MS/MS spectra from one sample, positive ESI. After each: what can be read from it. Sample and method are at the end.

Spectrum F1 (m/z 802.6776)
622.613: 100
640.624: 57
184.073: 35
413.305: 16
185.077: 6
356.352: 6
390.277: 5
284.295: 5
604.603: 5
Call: Precursor loses C6H10O5 to 640.624, C6H12O6 to 622.613. RT = 18.7 min

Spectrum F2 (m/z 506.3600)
264.269: 100 "C18H34N+"
390.373: 35
488.350: 27 "C26H51NO5P+ (loss of H2O)"
408.384: 26 "C26H50NO2+ (loss of H3PO4)"
Call: Likely the lipid CerP 26:1;O2 (C26H52NO6P, [M+H]+). Estimated probability 0.79. RT = 18.7 min

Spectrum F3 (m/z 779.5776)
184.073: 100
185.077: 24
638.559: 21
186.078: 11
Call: The ion is C45H81NO7P+. The selected precursor is its M+1 isotope peak. Estimated probability 0.92. RT = 18.7 min

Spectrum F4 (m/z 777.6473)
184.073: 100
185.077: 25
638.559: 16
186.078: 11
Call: Tentatively the lipid PC O-35:1 (C43H86NO7P, [M+NH4]+). Estimated probability 0.70. RT = 18.7 min

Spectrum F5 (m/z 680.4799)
607.391: 100 "C38H56O4P+ (loss of C4H11N)"
663.454: 99 "C42H64O4P+ (loss of NH3)"
551.329: 33 "C34H48O4P+ (loss of C8H19N)"
495.265: 5 "C30H40O4P+ (loss of C12H27N)"
Call: [M+NH4]+ of C42H63O4P; probably Tris(2,4-di-tert-butylphenyl)phosphate, CC(C)(C)c1ccc(OP(=O)(Oc2ccc(C(C)(C)C)cc2C(C)(C)C)Oc2ccc(C(C)(C)C)cc2C(C)(C)C)c(C(C)(C)C)c1 or a near isomer. Estimated probability 0.77. RT = 18.8 min.
Possible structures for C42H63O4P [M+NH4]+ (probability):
- 0.40 Tris(2,4-di-tert-butylphenyl)phosphate, CC(C)(C)c1ccc(OP(=O)(Oc2ccc(C(C)(C)C)cc2C(C)(C)C)Oc2ccc(C(C)(C)C)cc2C(C)(C)C)c(C(C)(C)C)c1
- 0.04 tris(3,5-ditert-butylphenyl) phosphate, CC(C)(C)c1cc(OP(=O)(Oc2cc(C(C)(C)C)cc(C(C)(C)C)c2)Oc2cc(C(C)(C)C)cc(C(C)(C)C)c2)cc(C(C)(C)C)c1
- 0.56 none of these

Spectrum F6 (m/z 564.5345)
262.253: 100 "C18H32N+"
546.525: 34 "C36H68NO2+ (loss of H2O)"
280.264: 12 "C18H34NO+"
528.514: 8 "C36H66NO+ (loss of 2 H2O)"
250.253: 7 "C17H32N+"
516.514: 4 "C35H66NO+ (loss of CH4O2)"
Call: Tentatively the lipid Cer 36:2;O2 (C36H69NO3, [M+H]+). Estimated probability 0.65. RT = 18.8 min

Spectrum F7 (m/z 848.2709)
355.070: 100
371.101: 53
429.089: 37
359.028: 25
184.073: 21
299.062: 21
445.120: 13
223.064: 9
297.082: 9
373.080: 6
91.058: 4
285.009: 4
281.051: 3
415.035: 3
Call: Reads as siloxane background ion. Estimated probability 0.95. RT = 18.8 min

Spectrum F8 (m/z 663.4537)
607.391: 100 "C38H56O4P+ (loss of C4H8)"
551.328: 85 "C34H48O4P+ (loss of C8H16)"
663.452: 33 "precursor"
495.266: 28 "C30H40O4P+ (loss of C12H24)"
Call: Likely Tris(2,4-di-tert-butylphenyl)phosphate, CC(C)(C)c1ccc(OP(=O)(Oc2ccc(C(C)(C)C)cc2C(C)(C)C)Oc2ccc(C(C)(C)C)cc2C(C)(C)C)c(C(C)(C)C)c1 (C42H63O4P, [M+H]+). Estimated probability 0.78. RT = 18.9 min.
Possible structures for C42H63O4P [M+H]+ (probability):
- 0.78 Tris(2,4-di-tert-butylphenyl)phosphate, CC(C)(C)c1ccc(OP(=O)(Oc2ccc(C(C)(C)C)cc2C(C)(C)C)Oc2ccc(C(C)(C)C)cc2C(C)(C)C)c(C(C)(C)C)c1
- 0.22 none of these

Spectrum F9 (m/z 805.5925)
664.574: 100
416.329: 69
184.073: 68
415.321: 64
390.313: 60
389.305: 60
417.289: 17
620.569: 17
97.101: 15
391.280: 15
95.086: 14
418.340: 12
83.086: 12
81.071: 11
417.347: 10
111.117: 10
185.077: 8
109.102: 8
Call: Precursor loses C2H8NO4P to 664.574. By mass alone: 111.117 C8H15+, 109.102 C8H13+, 97.101 C7H13+, 95.086 C7H11+, 81.071 C6H9+. RT = 19.0 min

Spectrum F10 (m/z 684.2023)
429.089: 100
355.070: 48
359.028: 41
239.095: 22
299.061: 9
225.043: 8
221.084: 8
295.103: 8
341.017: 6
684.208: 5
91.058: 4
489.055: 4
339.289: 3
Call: Reads as siloxane background ion. Estimated probability 0.95. RT = 19.0 min

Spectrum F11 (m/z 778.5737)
387.289: 100 "C25H39O3+"
361.273: 49 "C23H37O3+"
415.320: 28 "C27H43O3+"
392.292: 25 "C20H43NO4P+"
389.305: 22 "C25H41O3+"
637.555: 22 "C43H73O3+ (loss of C2H8NO4P)"
418.308: 18 "C22H45NO4P+"
364.261: 9 "C18H39NO4P+"
95.086: 6 "C7H11+"
81.071: 6 "C6H9+"
390.277: 6 "C20H41NO4P+"
121.101: 5 "C9H13+"
203.179: 5 "C15H23+"
109.102: 5 "C8H13+"
135.117: 4 "C10H15+"
307.299: 4 "C21H39O+"
119.086: 4 "C9H11+"
107.086: 4
Call: Tentatively the lipid PE O-40:6 (C45H80NO7P, [M+H]+). Estimated probability 0.56. RT = 19.1 min

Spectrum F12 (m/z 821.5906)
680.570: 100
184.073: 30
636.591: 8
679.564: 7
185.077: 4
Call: Ion formula probably C47H83NO8P+. The selected precursor is its M+1 isotope peak. RT = 19.1 min

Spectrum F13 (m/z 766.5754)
627.535: 100 "C41H71O4+ (loss of C3H10NO3P)"
390.308: 72
391.311: 49
389.305: 34 "C25H41O3+"
341.305: 28 "C21H41O3+"
379.280: 15
164.008: 11
378.277: 11 "C19H41NO4P+"
380.283: 9
184.073: 7
203.180: 5 "C15H23+"
95.086: 4 "C7H11+"
81.071: 4
294.288: 3
725.509: 3
Call: Ion formula probably C44H81NO7P+. Estimated probability 0.70. RT = 19.2 min

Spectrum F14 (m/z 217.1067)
217.107: 100 "precursor"
173.081: 73 "C8H13O4+ (loss of C2H4O)"
155.070: 33 "C8H11O3+ (loss of C2H6O2)"
111.044: 23 "C6H7O2+ (loss of C4H10O3)"
199.096: 11 "C10H15O4+ (loss of H2O)"
129.055: 7 "C6H9O3+ (loss of C4H8O2)"
89.060: 4 "C4H9O2+ (loss of C6H8O3)"
101.060: 2
Call: Tentatively Lactone G (AA-DEG), O=C1CCCCC(=O)OCCOCCO1 (C10H16O5, [M+H]+). This scan alone may not settle the call. Estimated probability 0.57. RT = 19.2 min.
Possible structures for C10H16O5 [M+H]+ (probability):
- 0.57 Lactone G (AA-DEG), O=C1CCCCC(=O)OCCOCCO1
- 0.43 none of these

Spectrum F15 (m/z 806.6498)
626.587: 100 "C42H76NO2+ (loss of C6H12O6)"
262.253: 59 "C18H32N+"
264.269: 42 "C18H34N+"
644.597: 23 "C42H78NO3+ (loss of C6H10O5)"
184.073: 18
628.603: 16 "C42H78NO2+ (loss of C6H10O6)"
614.587: 16 "C41H76NO2+ (loss of C7H12O6)"
806.653: 15 "precursor"
665.586: 5 "C45H77O3+ (loss of C3H11NO5)"
280.263: 5 "C18H34NO+"
282.279: 5 "C18H36NO+"
250.253: 5 "C17H32N+"
382.368: 4 "C24H48NO2+"
245.226: 4
95.086: 3
252.268: 3
Call: Ion C48H88NO8+, likely [M+H-H2O]+ of C48H89NO9; structure open. Estimated probability 0.89. RT = 19.2 min

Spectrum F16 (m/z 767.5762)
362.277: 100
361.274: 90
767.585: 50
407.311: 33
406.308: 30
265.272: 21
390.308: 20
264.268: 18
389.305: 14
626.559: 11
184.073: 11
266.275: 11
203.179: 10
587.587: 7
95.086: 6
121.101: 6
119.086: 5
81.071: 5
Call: Precursor loses C2H8NO4P to 626.559. By mass alone: 121.101 C9H13+, 119.086 C9H11+, 95.086 C7H11+. RT = 19.4 min

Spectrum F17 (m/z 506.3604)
264.269: 100 "C18H34N+"
390.373: 33
488.349: 29 "C26H51NO5P+ (loss of H2O)"
408.383: 24 "C26H50NO2+ (loss of H3PO4)"
144.138: 4
Call: Likely the lipid CerP 26:1;O2 (C26H52NO6P, [M+H]+). Estimated probability 0.80. RT = 19.4 min

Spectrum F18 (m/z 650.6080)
264.269: 100 "C18H34N+"
614.587: 54 "C41H76NO2+ (loss of 2 H2O)"
632.598: 29 "C41H78NO3+ (loss of H2O)"
602.587: 20 "C40H76NO2+ (loss of CH4O2)"
252.268: 16 "C17H34N+"
282.279: 14 "C18H36NO+"
59.061: 7
368.353: 5 "C23H46NO2+"
247.242: 4 "C18H31+"
250.253: 3
Call: Tentatively the lipid Cer 41:2;O3 (C41H79NO4, [M+H]+). Estimated probability 0.52. RT = 19.4 min

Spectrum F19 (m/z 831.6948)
184.073: 100
185.077: 23
648.601: 11
186.078: 8
264.269: 5 "C18H34N+"
Call: Ion C47H96N2O7P+, likely [M+H]+ of C47H95N2O7P; structure open. Estimated probability 0.83. RT = 19.4 min

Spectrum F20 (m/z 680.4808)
663.453: 100 "C42H64O4P+ (loss of NH3)"
607.391: 100 "C38H56O4P+ (loss of C4H11N)"
551.328: 32 "C34H48O4P+ (loss of C8H19N)"
264.270: 15 "C18H34N+"
407.299: 5
644.633: 5
495.258: 4
89.108: 4
72.081: 3
357.280: 3
Call: Tentatively Tris(2,4-di-tert-butylphenyl)phosphate, CC(C)(C)c1ccc(OP(=O)(Oc2ccc(C(C)(C)C)cc2C(C)(C)C)Oc2ccc(C(C)(C)C)cc2C(C)(C)C)c(C(C)(C)C)c1 (C42H63O4P, [M+NH4]+). This scan alone may not settle the call. Estimated probability 0.68. RT = 19.5 min.
Possible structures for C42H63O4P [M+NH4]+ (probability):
- 0.68 Tris(2,4-di-tert-butylphenyl)phosphate, CC(C)(C)c1ccc(OP(=O)(Oc2ccc(C(C)(C)C)cc2C(C)(C)C)Oc2ccc(C(C)(C)C)cc2C(C)(C)C)c(C(C)(C)C)c1
- 0.32 none of these

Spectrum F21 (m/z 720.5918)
184.073: 100
605.542: 35
579.534: 29 "C37H71O4+ (loss of C3H12NO3P)"
720.590: 8 "precursor"
Call: Likely the lipid PC O-32:0 (C40H82NO7P, [M+H]+). Estimated probability 0.84. RT = 19.5 min

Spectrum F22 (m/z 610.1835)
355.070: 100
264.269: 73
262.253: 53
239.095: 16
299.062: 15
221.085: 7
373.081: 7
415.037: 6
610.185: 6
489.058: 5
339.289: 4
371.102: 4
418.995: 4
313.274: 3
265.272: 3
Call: Reads as siloxane background ion. Estimated probability 0.95. RT = 19.5 min

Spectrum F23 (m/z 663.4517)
607.391: 100 "C38H56O4P+ (loss of C4H8)"
551.329: 95 "C34H48O4P+ (loss of C8H16)"
663.455: 32 "precursor"
495.266: 26 "C30H40O4P+ (loss of C12H24)"
335.331: 20 "C23H43O+"
339.289: 6
95.085: 5 "C7H11+"
97.064: 5 "C6H9O+"
340.293: 5
81.069: 5 "C6H9+"
121.101: 4 "C9H13+"
109.100: 4
364.293: 4
97.100: 3
135.115: 3
628.540: 3
363.289: 3
67.054: 3
Call: Likely Tris(2,4-di-tert-butylphenyl)phosphate, CC(C)(C)c1ccc(OP(=O)(Oc2ccc(C(C)(C)C)cc2C(C)(C)C)Oc2ccc(C(C)(C)C)cc2C(C)(C)C)c(C(C)(C)C)c1 (C42H63O4P, [M+H]+). Estimated probability 0.74. RT = 19.6 min.
Possible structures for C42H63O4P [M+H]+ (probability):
- 0.74 Tris(2,4-di-tert-butylphenyl)phosphate, CC(C)(C)c1ccc(OP(=O)(Oc2ccc(C(C)(C)C)cc2C(C)(C)C)Oc2ccc(C(C)(C)C)cc2C(C)(C)C)c(C(C)(C)C)c1
- 0.26 none of these

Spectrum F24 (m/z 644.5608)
262.253: 100 "C18H32N+"
264.268: 97 "C18H34N+"
385.274: 79
311.237: 75 "C22H31O+"
293.226: 67 "C22H29+"
71.086: 54 "C5H11+"
57.071: 48 "C4H9+"
75.045: 47 "C3H7O2+"
85.102: 40 "C6H13+"
626.585: 40
57.034: 33 "C3H5O+"
227.180: 31 "C17H23+"
609.526: 22 "C41H69O3+ (loss of H2O + NH3)"
121.101: 21 "C9H13+"
131.086: 19 "C10H11+"
133.101: 19 "C10H13+"
95.086: 19 "C7H11+"
161.132: 18 "C12H17+"
Call: Ion formula probably C41H74NO4+. Estimated probability 0.90. RT = 19.6 min

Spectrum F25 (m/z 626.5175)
76.022: 100 "C2H6NS+"
122.027: 89 "C3H8NO2S+"
388.288: 42 "C21H42NO3S+"
360.258: 22 "C19H38NO3S+"
370.277: 15 "C21H40NO2S+"
342.284: 12
314.253: 7
342.248: 6
59.061: 5
264.270: 4 "C18H34N+"
262.254: 4 "C18H32N+"
175.868: 4
255.278: 4
292.349: 3
Call: Ion C37H72NO4S+, likely [M+H]+ of C37H71NO4S; structure open. Estimated probability 0.84. RT = 19.6 min.
Possible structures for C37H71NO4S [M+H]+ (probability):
- 0.11 CCCCCCCCCCCCCCCCCC(=O)N(C(=O)CCCCCCCCCCCCCCC)C(CS)C(=O)O (in silico)
- 0.89 none of these

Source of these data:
Organism or sample type: Mus musculus
Mass spectrometer: Q Exactive
Sample metadata: genotype: wild type; extract: chloroform lipid extract, 3x diluted; material: whole brain
Data set: MetaboLights MTBLS378 - GNPS FDR-controlled metabolite annotation for high-resolution imaging mass spectrometry imaging MS (LC-MS assay)
Keywords: GNPS Metabolomics MetaboLights
Repository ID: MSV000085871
